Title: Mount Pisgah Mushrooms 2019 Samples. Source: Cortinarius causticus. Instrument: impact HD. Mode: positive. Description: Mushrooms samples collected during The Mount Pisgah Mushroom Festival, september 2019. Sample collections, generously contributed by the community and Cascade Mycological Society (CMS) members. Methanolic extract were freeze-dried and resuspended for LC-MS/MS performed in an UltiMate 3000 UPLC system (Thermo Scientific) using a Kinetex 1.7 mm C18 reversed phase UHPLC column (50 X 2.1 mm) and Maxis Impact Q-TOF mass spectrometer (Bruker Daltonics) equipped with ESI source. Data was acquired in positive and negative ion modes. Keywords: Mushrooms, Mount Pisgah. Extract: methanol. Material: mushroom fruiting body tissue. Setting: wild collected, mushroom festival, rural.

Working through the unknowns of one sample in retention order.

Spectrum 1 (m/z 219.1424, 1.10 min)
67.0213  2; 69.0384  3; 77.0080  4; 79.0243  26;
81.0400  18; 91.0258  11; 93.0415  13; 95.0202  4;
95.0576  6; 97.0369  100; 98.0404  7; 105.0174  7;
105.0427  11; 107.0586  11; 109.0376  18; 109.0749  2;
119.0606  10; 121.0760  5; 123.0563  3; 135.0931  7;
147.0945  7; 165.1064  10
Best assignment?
Formula: undetermined. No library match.

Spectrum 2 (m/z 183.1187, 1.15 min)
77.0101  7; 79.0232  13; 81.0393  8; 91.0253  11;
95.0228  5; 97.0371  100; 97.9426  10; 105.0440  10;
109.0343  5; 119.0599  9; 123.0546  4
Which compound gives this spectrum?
Formula: undetermined. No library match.

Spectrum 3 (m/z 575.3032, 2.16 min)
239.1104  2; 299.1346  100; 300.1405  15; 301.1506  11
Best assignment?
Formula: undetermined. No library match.
